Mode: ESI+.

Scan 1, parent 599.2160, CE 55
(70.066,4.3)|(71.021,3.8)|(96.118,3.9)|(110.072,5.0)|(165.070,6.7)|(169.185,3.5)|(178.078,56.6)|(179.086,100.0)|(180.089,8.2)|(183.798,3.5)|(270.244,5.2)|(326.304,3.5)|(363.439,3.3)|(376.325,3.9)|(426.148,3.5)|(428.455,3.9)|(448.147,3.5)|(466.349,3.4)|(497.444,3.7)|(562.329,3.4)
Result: [M+Na]+ of C35H32N2O6; best candidate, uncertain: 2,5-bis(9H-fluoren-9-ylmethoxycarbonylamino)pentanoic acid, O=C(NCCCC(NC(=O)OCC1c2ccccc2-c2ccccc21)C(=O)O)OCC1c2ccccc2-c2ccccc21. Class: Fluorenes. Another ion of the same compound would help confirm this. RT = 10.8 min.
Peak formulas, by exact mass: 70.066 = C4H8N+; 165.070 = C13H9+; 178.078 = C14H10+•; 179.086 = C14H11+

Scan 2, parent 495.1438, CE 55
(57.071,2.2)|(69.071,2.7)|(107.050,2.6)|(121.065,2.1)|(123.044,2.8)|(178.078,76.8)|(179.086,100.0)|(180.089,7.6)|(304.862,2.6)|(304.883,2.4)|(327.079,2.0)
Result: Tentative formulas, best first: C22H27N2O9S+ 0.21. RT = 10.9 min

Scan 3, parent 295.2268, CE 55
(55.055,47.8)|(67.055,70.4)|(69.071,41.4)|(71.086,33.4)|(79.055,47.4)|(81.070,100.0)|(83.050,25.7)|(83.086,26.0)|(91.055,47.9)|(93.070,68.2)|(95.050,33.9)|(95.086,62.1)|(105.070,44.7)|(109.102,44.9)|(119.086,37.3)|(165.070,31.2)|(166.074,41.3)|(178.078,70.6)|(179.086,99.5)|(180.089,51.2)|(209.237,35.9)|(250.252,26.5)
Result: Likely formula C18H30O3 ([M+H]+, ion C18H31O3+). RT = 11.0 min.
Peak formulas, by exact mass: 55.055 = C4H7+; 67.055 = C5H7+; 69.071 = C5H9+; 71.086 = C5H11+; 79.055 = C6H7+; 81.070 = C6H9+; 83.050 = C5H7O+; 83.086 = C6H11+; 91.055 = C7H7+; 93.070 = C7H9+; 95.050 = C6H7O+; 95.086 = C7H11+; 105.070 = C8H9+; 109.102 = C8H13+; 119.086 = C9H11+

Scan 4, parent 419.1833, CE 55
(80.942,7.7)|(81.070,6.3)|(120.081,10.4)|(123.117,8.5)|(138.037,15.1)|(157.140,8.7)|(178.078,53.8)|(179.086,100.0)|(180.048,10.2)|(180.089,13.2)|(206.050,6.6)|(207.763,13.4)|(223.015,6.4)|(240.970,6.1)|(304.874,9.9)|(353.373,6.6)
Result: By mass alone: 123.117 C9H15+, 120.081 C8H10N+, 81.070 C6H9+. RT = 11.0 min

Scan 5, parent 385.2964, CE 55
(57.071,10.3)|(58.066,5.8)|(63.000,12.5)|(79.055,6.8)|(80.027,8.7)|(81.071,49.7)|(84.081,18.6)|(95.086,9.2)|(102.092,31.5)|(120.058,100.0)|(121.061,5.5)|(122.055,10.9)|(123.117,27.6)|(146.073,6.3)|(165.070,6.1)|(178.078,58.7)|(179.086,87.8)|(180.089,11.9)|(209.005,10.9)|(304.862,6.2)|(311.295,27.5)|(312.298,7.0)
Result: Tentative formulas, best first: C23H37N4O+ 0.27. By mass alone: 123.117 C9H15+, 102.092 C5H12NO+, 95.086 C7H11+, 84.081 C5H10N+, 81.071 C6H9+, 79.055 C6H7+. Possible markers: 84.081 (lysine or pipecolate immonium). RT = 11.0 min

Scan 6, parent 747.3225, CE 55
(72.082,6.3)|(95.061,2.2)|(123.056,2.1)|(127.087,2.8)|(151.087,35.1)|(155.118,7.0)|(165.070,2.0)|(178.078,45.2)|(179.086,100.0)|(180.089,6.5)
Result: By mass alone: 155.118 C8H15N2O+, 151.087 C8H11N2O+, 72.082 C4H10N+. RT = 11.2 min

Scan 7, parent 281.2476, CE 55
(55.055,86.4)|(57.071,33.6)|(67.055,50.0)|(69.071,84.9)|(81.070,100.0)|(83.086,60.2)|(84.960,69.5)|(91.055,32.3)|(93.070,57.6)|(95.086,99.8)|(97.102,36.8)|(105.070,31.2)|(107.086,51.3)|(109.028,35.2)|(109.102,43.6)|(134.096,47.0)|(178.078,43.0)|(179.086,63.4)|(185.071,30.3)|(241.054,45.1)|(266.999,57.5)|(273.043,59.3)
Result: Tentatively the lipid FA 18:2 (C18H32O2, [M+H]+). RT = 11.2 min.
Peak formulas, by exact mass: 55.055 = C4H7+; 57.071 = C4H9+; 67.055 = C5H7+; 69.071 = C5H9+; 81.070 = C6H9+; 83.086 = C6H11+; 91.055 = C7H7+; 93.070 = C7H9+; 95.086 = C7H11+; 97.102 = C7H13+; 105.070 = C8H9+; 107.086 = C8H11+; 109.102 = C8H13+

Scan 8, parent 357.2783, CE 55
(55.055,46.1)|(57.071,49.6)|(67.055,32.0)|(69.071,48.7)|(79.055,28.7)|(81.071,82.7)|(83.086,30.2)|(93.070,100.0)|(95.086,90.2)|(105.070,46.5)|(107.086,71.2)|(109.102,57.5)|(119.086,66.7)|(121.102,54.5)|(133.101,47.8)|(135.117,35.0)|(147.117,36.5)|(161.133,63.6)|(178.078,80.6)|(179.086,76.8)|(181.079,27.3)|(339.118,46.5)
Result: By mass alone: 161.133 C12H17+, 147.117 C11H15+, 135.117 C10H15+, 133.101 C10H13+, 121.102 C9H13+, 119.086 C9H11+, 109.102 C8H13+, 107.086 C8H11+, 105.070 C8H9+, 95.086 C7H11+, 93.070 C7H9+, 83.086 C6H11+, 81.071 C6H9+, 79.055 C6H7+, 69.071 C5H9+, 67.055 C5H7+. RT = 11.2 min

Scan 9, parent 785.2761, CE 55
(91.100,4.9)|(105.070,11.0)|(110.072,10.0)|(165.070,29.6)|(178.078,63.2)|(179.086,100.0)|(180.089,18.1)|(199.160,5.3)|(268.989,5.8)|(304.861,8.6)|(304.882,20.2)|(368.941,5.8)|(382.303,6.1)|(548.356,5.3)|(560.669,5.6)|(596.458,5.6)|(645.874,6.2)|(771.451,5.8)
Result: By mass alone: 110.072 C5H8N3+, 105.070 C8H9+. RT = 11.2 min

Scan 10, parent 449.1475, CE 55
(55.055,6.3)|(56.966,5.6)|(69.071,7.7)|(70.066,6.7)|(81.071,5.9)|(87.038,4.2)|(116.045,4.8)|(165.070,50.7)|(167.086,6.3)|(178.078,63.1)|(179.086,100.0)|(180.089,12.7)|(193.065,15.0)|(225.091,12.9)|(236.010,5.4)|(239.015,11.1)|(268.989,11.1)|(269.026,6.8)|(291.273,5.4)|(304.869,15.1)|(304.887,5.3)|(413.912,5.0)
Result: [M+Na]+ of C26H22N2O4, probably O=C(NC(Cc1c[nH]c2ccccc12)C(=O)O)OCC1c2ccccc2-c2ccccc21. Class: Fluorenes. Another ion of the same compound would help confirm this. RT = 11.2 min.
Peak formulas, by exact mass: 55.055 = C4H7+; 69.071 = C5H9+; 70.066 = C4H8N+; 81.071 = C6H9+; 165.070 = C13H9+; 167.086 = C13H11+; 178.078 = C14H10+•; 179.086 = C14H11+; 193.065 = C14H9O+; 225.091 = C15H13O2+

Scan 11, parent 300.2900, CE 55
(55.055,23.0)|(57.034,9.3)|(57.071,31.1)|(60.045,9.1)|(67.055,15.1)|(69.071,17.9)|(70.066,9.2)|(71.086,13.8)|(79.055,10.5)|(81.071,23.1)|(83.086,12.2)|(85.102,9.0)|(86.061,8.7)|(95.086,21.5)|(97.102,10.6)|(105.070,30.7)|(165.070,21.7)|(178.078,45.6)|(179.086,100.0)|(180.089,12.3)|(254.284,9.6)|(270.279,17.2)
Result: Tentative composition C18H38NO2+. RT = 11.2 min.
Peak formulas, by exact mass: 55.055 = C4H7+; 57.034 = C3H5O+; 57.071 = C4H9+; 60.045 = C2H6NO+; 67.055 = C5H7+; 69.071 = C5H9+; 70.066 = C4H8N+; 71.086 = C5H11+; 79.055 = C6H7+; 81.071 = C6H9+; 83.086 = C6H11+; 85.102 = C6H13+; 86.061 = C4H8NO+; 95.086 = C7H11+; 97.102 = C7H13+; 105.070 = C8H9+

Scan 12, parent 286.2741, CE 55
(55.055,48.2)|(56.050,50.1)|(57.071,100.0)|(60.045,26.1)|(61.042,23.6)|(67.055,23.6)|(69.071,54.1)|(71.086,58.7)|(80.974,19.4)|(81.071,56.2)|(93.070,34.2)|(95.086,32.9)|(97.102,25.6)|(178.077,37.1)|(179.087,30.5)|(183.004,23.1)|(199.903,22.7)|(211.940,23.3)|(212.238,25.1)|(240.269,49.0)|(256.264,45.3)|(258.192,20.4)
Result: Likely formula C17H35NO2 ([M+H]+, ion C17H36NO2+). RT = 11.2 min.
Peak formulas, by exact mass: 55.055 = C4H7+; 56.050 = C3H6N+; 57.071 = C4H9+; 60.045 = C2H6NO+; 67.055 = C5H7+; 69.071 = C5H9+; 71.086 = C5H11+; 81.071 = C6H9+; 93.070 = C7H9+; 95.086 = C7H11+; 97.102 = C7H13+; 212.238 = C14H30N+; 240.269 = C16H34N+; 256.264 = C16H34NO+

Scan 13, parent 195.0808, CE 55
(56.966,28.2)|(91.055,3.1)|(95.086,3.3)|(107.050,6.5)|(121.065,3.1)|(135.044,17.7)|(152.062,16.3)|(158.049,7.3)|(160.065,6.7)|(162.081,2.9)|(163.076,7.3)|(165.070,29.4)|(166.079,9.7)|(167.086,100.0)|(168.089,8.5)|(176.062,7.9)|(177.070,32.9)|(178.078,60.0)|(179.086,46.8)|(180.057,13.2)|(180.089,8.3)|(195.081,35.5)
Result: Likely formula C14H10O ([M+H]+, ion C14H11O+). RT = 11.3 min.
Peak formulas, by exact mass: 107.050 = C7H7O+; 152.062 = C12H8+•; 165.070 = C13H9+; 167.086 = C13H11+; 177.070 = C14H9+; 178.078 = C14H10+•; 180.057 = C13H8O+•; 195.081 = C14H11O+ (precursor)
Possible structures for C14H10O [M+H]+ (probability): 9-phenanthrol, Oc1cc2ccccc2c2ccccc12 6%; 9,10-epoxy-9,10-dihydrophenanthrene, c1ccc2c(c1)-c1ccccc1C1OC21 4%; 1-Hydroxyphenanthrene, Oc1cccc2c1ccc1ccccc12 3%; other 87%

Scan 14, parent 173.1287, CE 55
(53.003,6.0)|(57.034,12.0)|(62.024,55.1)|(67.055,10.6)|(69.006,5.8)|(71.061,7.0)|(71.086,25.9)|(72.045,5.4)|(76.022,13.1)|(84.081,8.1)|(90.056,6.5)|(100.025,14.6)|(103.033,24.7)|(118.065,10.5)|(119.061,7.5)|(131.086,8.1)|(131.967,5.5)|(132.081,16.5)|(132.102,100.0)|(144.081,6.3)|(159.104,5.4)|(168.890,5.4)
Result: Tentative composition C8H17N2O2+. RT = 11.3 min.
Peak formulas, by exact mass: 53.003 = C3HO+; 57.034 = C3H5O+; 62.024 = CH4NO2+; 67.055 = C5H7+; 71.061 = C3H7N2+; 71.086 = C5H11+; 72.045 = C3H6NO+; 84.081 = C5H10N+; 90.056 = C3H8NO2+; 132.102 = C6H14NO2+

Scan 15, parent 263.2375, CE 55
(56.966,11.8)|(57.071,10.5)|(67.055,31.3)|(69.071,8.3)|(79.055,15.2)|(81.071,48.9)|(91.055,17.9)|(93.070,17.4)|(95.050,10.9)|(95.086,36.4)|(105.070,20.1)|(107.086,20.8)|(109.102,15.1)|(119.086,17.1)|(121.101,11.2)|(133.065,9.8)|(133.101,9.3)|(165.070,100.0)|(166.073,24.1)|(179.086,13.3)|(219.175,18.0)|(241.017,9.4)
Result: The ion is C18H31O+. RT = 11.4 min.
Peak formulas, by exact mass: 57.071 = C4H9+; 67.055 = C5H7+; 69.071 = C5H9+; 79.055 = C6H7+; 81.071 = C6H9+; 91.055 = C7H7+; 93.070 = C7H9+; 95.050 = C6H7O+; 95.086 = C7H11+; 105.070 = C8H9+; 107.086 = C8H11+; 109.102 = C8H13+; 119.086 = C9H11+; 121.101 = C9H13+; 133.101 = C10H13+; 219.175 = C15H23O+
Possible structures for C18H30O [M+H]+ (probability): 2,4,6-Tri-tert-butylphenol, CC(C)(C)c1cc(C(C)(C)C)c(O)c(C(C)(C)C)c1 17%; CC12CCC(O)CC1CCC1C3CCCC3CCC12 5%; 19-hydroxymyriophan, CC1(CO)CCCC2(C)C1CCC13CC1(C)CCC23 3%; other 75%

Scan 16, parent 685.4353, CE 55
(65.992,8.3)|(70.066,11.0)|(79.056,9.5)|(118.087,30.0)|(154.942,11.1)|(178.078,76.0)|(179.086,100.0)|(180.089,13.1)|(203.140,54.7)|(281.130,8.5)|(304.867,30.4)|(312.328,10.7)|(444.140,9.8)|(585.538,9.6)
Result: By mass alone: 118.087 C5H12NO2+, 70.066 C4H8N+. RT = 11.4 min

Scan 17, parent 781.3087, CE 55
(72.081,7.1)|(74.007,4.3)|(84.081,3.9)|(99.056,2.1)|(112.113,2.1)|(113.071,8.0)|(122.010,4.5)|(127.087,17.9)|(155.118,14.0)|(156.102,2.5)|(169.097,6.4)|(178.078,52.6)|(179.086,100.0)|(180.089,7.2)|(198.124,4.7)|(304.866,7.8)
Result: By mass alone: 155.118 C8H15N2O+, 127.087 C6H11N2O+, 113.071 C5H9N2O+, 72.081 C4H10N+. RT = 11.4 min

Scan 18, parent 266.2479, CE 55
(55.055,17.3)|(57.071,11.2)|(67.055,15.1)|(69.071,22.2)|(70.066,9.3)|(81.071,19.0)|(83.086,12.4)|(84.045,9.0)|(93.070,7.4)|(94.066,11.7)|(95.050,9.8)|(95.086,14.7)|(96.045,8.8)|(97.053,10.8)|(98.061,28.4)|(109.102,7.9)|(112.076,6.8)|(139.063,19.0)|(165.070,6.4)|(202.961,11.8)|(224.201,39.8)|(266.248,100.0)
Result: The ion is C17H32NO+. RT = 11.5 min.
Peak formulas, by exact mass: 55.055 = C4H7+; 57.071 = C4H9+; 67.055 = C5H7+; 69.071 = C5H9+; 70.066 = C4H8N+; 81.071 = C6H9+; 83.086 = C6H11+; 84.045 = C4H6NO+; 93.070 = C7H9+; 94.066 = C6H8N+; 95.050 = C6H7O+; 95.086 = C7H11+; 96.045 = C5H6NO+; 98.061 = C5H8NO+; 109.102 = C8H13+; 112.076 = C6H10NO+; 266.248 = C17H32NO+ (precursor)

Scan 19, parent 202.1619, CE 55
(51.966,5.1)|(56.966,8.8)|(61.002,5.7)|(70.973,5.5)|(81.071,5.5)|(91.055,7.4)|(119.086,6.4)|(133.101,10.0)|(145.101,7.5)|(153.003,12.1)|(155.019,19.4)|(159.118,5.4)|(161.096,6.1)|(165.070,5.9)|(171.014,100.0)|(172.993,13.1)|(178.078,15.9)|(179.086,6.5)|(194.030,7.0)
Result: Unassigned. The spectrum may be mixed. RT = 11.6 min

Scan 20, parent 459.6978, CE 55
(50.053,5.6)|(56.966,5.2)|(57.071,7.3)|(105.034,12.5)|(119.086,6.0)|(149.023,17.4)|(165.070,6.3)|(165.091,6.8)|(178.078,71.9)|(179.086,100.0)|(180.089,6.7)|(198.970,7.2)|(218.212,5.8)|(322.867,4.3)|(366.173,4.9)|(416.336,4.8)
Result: By mass alone: 119.086 C9H11+, 57.071 C4H9+. RT = 11.6 min

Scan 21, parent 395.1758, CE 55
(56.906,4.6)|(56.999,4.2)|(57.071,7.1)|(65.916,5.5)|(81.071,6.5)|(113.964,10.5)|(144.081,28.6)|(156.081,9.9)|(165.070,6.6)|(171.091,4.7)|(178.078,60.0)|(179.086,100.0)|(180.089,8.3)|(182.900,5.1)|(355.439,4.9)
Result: Tentative composition C26H23N2O2+. RT = 11.6 min.
Peak formulas, by exact mass: 57.071 = C4H9+; 81.071 = C6H9+; 144.081 = C10H10N+; 156.081 = C11H10N+; 165.070 = C13H9+; 178.078 = C14H10+•; 179.086 = C14H11+
Possible structures for C26H22N2O2 [M+H]+ (probability): O=C(OCC1c2ccccc2-c2ccccc21)N1CCc2c([nH]c3ccccc23)C1 23%; O=C(OCC1c2ccccc2-c2ccccc21)N1CCc2[nH]c3ccccc3c2C1 7%; N#Cc1cccc(C=CCCNC(=O)OCC2c3ccccc3-c3ccccc32)c1 7%; Cc1ccc(C=CCNC(=O)OCC2c3ccccc3-c3ccccc32)cc1C#N 6%; Cc1cc(C#N)ccc1C=CCNC(=O)OCC1c2ccccc2-c2ccccc21 6%; other 51%

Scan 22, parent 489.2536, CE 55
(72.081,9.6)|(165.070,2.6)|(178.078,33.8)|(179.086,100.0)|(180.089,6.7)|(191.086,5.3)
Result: Tentative formulas, best first: C25H37N4O4S+ 0.09. By mass alone: 72.081 C4H10N+. RT = 11.7 min

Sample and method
Sample origin: Bacteroides fragilis
Mass spectrometer: Thermo Q-Exactive HF
Preparation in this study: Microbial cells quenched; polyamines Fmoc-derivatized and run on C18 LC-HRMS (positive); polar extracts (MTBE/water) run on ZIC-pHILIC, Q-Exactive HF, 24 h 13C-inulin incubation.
Sample: treatment: 13C-labelled inulin tracer; time: 24 h; method: Fmoc-derivatization-LC-HRMS; material: microbial cells; strain: ATCC 25285
Project: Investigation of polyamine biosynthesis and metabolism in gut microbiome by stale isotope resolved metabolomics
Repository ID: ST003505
